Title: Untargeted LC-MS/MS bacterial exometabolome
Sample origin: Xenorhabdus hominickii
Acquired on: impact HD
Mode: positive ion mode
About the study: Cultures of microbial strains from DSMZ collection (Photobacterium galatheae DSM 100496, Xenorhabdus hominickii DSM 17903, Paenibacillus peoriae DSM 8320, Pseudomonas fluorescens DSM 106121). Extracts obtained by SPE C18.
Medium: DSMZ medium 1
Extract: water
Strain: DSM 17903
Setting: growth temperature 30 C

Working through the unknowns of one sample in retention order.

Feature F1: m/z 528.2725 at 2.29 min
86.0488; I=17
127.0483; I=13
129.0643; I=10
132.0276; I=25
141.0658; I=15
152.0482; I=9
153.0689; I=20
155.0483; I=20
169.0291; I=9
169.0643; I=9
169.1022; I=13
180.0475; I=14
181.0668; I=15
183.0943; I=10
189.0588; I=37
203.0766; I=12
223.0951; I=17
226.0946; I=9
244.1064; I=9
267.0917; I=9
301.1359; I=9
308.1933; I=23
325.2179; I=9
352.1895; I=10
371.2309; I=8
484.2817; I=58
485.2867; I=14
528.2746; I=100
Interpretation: Neutral losses: CO2 to 484.2817. Small ions: 169.1022 C13H13+. Formula: undetermined. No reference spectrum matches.

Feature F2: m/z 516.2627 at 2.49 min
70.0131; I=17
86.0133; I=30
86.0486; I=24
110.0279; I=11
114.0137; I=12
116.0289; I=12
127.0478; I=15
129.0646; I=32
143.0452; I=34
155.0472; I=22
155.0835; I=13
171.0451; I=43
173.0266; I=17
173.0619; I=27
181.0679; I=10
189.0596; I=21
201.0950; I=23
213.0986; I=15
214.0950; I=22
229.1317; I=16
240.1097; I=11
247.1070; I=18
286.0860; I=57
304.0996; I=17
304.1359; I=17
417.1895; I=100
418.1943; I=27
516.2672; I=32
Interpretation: Formula: undetermined. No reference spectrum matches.

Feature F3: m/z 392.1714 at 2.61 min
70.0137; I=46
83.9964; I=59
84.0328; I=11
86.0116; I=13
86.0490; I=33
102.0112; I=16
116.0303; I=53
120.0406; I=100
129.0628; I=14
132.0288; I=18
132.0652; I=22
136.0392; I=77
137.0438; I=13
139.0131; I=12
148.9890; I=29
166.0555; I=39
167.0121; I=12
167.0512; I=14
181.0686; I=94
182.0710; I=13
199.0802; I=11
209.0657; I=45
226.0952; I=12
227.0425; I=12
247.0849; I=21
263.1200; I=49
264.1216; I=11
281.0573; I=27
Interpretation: Small ions: 139.0131 C5H3N2O3+, 132.0652 C5H10NO3+. Formula: undetermined. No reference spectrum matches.

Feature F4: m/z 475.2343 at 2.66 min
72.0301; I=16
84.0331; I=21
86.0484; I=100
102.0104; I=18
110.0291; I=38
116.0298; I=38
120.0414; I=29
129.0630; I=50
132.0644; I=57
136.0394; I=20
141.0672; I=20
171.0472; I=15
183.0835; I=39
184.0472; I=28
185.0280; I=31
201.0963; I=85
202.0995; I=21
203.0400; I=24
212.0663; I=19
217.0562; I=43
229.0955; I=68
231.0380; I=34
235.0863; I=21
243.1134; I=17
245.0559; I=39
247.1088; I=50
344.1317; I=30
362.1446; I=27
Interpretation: Small ions: 132.0644 C5H10NO3+. Formula: undetermined. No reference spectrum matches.

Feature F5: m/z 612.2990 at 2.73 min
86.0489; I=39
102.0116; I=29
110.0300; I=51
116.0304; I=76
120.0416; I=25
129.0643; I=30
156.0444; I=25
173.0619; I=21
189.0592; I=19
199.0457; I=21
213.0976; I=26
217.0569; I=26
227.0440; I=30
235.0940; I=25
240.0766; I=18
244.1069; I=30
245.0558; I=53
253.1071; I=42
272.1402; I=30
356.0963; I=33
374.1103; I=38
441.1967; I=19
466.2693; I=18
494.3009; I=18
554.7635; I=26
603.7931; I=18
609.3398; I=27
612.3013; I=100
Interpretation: Formula: undetermined. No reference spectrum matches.

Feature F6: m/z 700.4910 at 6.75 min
95.0398; I=5
120.9264; I=25
177.9939; I=16
207.1808; I=5
225.1953; I=5
244.2052; I=7
254.2630; I=3
266.2670; I=9
284.2770; I=17
401.1967; I=8
419.2110; I=4
492.4753; I=6
506.4923; I=4
510.4835; I=56
511.4843; I=8
523.4686; I=100
524.4711; I=36
525.4798; I=6
528.4956; I=13 <C32H66NO4+>
545.4511; I=74
546.4549; I=28
547.4598; I=7
563.5014; I=5 <C34H68NaO4+>
643.4315; I=71 <C33H65NaO8P+ loss of C3H7N>
644.4382; I=33
645.4427; I=6
697.5081; I=3
700.4896; I=20 <C36H72NNaO8P+ (precursor)>
Interpretation: Likely formula C36H72NO8P ([M+Na]+, ion C36H72NNaO8P+). Confidence 0.88.
Structure candidates for C36H72NO8P [M+Na]+, most likely first: 0.30 CCCCCCCCCCCCCCC(=O)OCC(COP(=O)(O)OCCNC)OC(=O)CCCCCCCCCCCCCC; 0.06 CCCCCCCCCCCCCCCC(=O)OC(COC(=O)CCCCCCCCCCCCC)COP(=O)(O)OCCNC; 0.06 CCCCCCCCCCCCCCCC(=O)OCC(COP(=O)(O)OCCNC)OC(=O)CCCCCCCCCCCCC; 0.03 CCCCCCCCCCCCCCC(=O)OCC(COP(=O)(O)OCCCN)OC(=O)CCCCCCCCCCCCCC; 0.55 other

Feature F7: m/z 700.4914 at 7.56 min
104.9485; I=12
120.9265; I=51
132.9513; I=14
163.9755; I=29 <C3H3NO5P+>
176.0354; I=19 <C9H6NO3+>
184.8599; I=18
186.9674; I=16
197.0578; I=10
355.1584; I=13
401.1952; I=11
487.3752; I=10
519.2620; I=20
523.4678; I=81
524.4706; I=53 <C32H62NO4+>
525.4868; I=18 <C33H65O4+>
537.4782; I=18
545.4538; I=100
546.4595; I=35
559.4805; I=13
559.5189; I=11 <C34H72O3P+>
564.4960; I=10
643.4312; I=95 <C33H65NaO8P+ loss of C3H7N>
644.4343; I=33
645.4389; I=13
686.4251; I=12
697.6187; I=17
698.5027; I=17
700.4978; I=38
Interpretation: Likely formula C36H72NO8P ([M+Na]+, ion C36H72NNaO8P+). Confidence 0.85.
Structure candidates for C36H72NO8P [M+Na]+, most likely first: 0.30 CCCCCCCCCCCCCCC(=O)OCC(COP(=O)(O)OCCNC)OC(=O)CCCCCCCCCCCCCC; 0.06 CCCCCCCCCCCCCCCC(=O)OC(COC(=O)CCCCCCCCCCCCC)COP(=O)(O)OCCNC; 0.06 CCCCCCCCCCCCCCCC(=O)OCC(COP(=O)(O)OCCNC)OC(=O)CCCCCCCCCCCCC; 0.03 CCCCCCCCCCCCCCC(=O)OCC(COP(=O)(O)OCCCN)OC(=O)CCCCCCCCCCCCCC; 0.55 other
